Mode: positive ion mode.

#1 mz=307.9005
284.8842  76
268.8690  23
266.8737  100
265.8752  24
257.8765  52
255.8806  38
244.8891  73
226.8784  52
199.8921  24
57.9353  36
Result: Likely inorganic or metal-containing ion. Estimated probability 0.80. It comes off at 483 s.

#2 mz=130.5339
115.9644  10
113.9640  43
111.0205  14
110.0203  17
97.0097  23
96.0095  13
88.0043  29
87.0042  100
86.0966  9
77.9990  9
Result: No confident formula. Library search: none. It comes off at 346 s.

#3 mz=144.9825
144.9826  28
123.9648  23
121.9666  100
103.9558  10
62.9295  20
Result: Likely inorganic or metal-containing ion. Estimated probability 0.80. It comes off at 355 s.

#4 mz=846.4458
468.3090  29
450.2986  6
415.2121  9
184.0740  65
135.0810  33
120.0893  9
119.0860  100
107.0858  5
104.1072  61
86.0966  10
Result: By mass alone: 135.0810 C9H11O+, 119.0860 C9H11+, 104.1072 C5H14NO+, 86.0966 C5H12N+. No confident formula. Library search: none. It comes off at 289 s.

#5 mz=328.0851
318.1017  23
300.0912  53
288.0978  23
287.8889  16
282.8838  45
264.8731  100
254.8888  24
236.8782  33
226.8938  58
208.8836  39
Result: Precursor loses CO to 300.0912. No confident formula. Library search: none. It comes off at 267 s.

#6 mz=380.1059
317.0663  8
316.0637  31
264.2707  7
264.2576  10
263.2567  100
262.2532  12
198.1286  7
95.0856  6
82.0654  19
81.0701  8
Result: By mass alone: 95.0856 C7H11+, 82.0654 C5H8N+, 81.0701 C6H9+. No confident formula. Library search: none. It comes off at 268 s.

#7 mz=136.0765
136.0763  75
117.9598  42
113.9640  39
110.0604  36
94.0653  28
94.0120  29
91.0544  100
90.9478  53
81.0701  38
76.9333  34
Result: Ion formula probably C8H10NO+. It comes off at 513 s.

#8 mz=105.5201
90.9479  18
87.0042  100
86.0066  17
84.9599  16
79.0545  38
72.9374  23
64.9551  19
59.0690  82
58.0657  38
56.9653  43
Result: No confident formula. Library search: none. It comes off at 507 s.

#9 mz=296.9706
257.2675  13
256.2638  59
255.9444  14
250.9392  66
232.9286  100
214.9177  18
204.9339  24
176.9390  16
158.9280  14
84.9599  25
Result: Likely inorganic or metal-containing ion. Estimated probability 0.80. It comes off at 243 s.

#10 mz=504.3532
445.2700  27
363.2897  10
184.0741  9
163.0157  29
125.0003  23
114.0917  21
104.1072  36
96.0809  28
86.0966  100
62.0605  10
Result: By mass alone: 114.0917 C6H12NO+, 104.1072 C5H14NO+, 96.0809 C6H10N+, 86.0966 C5H12N+, 62.0605 C2H8NO+. Ranked ion formulas (unconfirmed): C26H50NO8+ 0.42. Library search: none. It comes off at 310 s.

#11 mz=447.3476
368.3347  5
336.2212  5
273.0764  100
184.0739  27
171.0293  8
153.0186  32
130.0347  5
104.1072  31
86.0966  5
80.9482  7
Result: By mass alone: 104.1072 C5H14NO+, 86.0966 C5H12N+. No confident formula. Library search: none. It comes off at 166 s.

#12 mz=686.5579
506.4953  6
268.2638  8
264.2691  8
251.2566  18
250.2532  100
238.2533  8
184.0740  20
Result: A weak lead: HexCer 33:1;O2, C39H75NO8, [M+H]+. Estimated probability 0.55. It comes off at 384 s.
Assigned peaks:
m/z 184.0740 C9H12O4+•
m/z 238.2533 C16H32N+
m/z 250.2532 C17H32N+
m/z 264.2691 C18H34N+
m/z 268.2638 C17H34NO+
m/z 506.4953 C33H64NO2+

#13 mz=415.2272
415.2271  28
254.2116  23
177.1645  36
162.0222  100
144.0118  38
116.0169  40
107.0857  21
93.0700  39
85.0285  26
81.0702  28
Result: By mass alone: 107.0857 C8H11+, 93.0700 C7H9+, 85.0285 C4H5O2+, 81.0702 C6H9+. Ranked ion formulas (unconfirmed): C20H35N2O5S+ 0.38. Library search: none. It comes off at 254 s.

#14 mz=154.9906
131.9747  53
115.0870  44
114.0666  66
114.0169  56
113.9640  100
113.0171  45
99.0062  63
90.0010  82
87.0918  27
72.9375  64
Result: No confident formula. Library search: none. It comes off at 336 s.

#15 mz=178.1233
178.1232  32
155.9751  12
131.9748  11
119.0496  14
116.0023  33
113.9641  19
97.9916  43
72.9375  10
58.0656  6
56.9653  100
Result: Ion formula probably C11H16NO+. The call may need more than this one scan. Much of the strong signal is not assigned to this ion. It comes off at 244 s.

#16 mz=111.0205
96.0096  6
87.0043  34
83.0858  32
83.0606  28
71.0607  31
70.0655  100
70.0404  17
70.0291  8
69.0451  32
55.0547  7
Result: No confident formula. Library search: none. It comes off at 356 s.

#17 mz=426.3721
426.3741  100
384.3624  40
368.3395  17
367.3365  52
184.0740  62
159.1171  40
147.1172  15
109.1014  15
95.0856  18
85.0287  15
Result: Precursor loses C2H2O to 384.3624. By mass alone: 159.1171 C12H15+, 147.1172 C11H15+, 109.1014 C8H13+, 95.0856 C7H11+, 85.0287 C4H5O2+. No confident formula. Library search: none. It comes off at 448 s.

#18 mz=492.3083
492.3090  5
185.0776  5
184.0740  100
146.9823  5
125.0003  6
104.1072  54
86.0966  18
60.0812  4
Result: A weak lead: LPC 16:2, C24H46NO7P, [M+H]+. Estimated probability 0.66. It comes off at 284 s.
Assigned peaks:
m/z 60.0812 C3H10N+
m/z 86.0966 C5H12N+
m/z 104.1072 C5H14NO+
m/z 125.0003 C2H6O4P+
m/z 184.0740 C5H15NO4P+
m/z 492.3090 precursor

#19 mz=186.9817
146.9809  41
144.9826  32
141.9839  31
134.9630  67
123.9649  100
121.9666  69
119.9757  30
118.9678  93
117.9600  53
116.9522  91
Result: Likely inorganic or metal-containing ion. Estimated probability 0.80. It comes off at 417 s.

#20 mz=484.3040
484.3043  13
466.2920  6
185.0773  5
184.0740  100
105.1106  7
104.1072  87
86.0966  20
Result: A weak lead: LPC 14:0;O, C22H46NO8P, [M+H]+. Estimated probability 0.94. It comes off at 216 s.
Assigned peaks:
m/z 86.0966 C5H12N+
m/z 104.1072 C5H14NO+
m/z 184.0740 C5H15NO4P+
m/z 466.2920 C22H45NO7P+ loss of H2O
m/z 484.3043 precursor

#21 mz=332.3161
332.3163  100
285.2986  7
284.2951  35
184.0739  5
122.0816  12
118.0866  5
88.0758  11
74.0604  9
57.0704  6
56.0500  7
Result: Ion formula probably C19H42NO3+. Estimated probability 0.82. It comes off at 302 s.
Assigned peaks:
m/z 56.0500 C3H6N+
m/z 57.0704 C4H9+
m/z 74.0604 C3H8NO+
m/z 88.0758 C4H10NO+
m/z 118.0866 C5H12NO2+
m/z 122.0816 C4H12NO3+
m/z 284.2951 C18H38NO+ loss of CH4O2
m/z 332.3163 precursor
Candidates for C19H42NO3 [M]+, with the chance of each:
CCCCCCCCCCCCCCC[N+](O)(CCO)CCO (in silico) (0.14)
something else (0.86)

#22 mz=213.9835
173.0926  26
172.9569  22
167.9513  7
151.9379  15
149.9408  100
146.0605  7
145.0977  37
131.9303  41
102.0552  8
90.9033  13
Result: Likely inorganic or metal-containing ion. Estimated probability 0.80. It comes off at 272 s.

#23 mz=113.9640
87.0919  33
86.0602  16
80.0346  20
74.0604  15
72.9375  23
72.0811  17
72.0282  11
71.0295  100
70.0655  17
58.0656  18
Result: No confident formula. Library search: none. It comes off at 470 s.

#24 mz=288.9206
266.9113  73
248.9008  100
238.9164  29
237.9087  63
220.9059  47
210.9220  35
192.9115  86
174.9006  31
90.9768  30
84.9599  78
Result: Likely inorganic or metal-containing ion. Estimated probability 0.80. It comes off at 534 s.

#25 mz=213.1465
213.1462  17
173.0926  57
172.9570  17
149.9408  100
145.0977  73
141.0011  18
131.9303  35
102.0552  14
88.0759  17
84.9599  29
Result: Ion formula probably C10H22NaO3+. This ion alone may not settle the call. Much of the strong signal is not assigned to this ion. It comes off at 203 s.

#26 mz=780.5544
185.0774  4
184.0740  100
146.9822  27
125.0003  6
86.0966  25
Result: A weak lead: PC 36:5, C44H78NO8P, [M+H]+. Estimated probability 0.68. It comes off at 435 s.
Assigned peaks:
m/z 86.0966 C5H12N+
m/z 125.0003 C2H6O4P+
m/z 184.0740 C5H15NO4P+

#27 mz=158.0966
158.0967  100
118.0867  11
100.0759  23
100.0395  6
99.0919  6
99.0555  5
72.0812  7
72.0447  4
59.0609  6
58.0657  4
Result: No confident formula. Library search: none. It comes off at 409 s.

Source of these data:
Source: Mus musculus
MS platform: Q Exactive
Preparation in this study: Blood plasma untargeted LC-MS/MS on a Q Exactive.
Run details: material: blood plasma; time: 10 weeks
Title: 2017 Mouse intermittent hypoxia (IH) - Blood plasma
Tags: intermittent hypoxia, Blood plasma
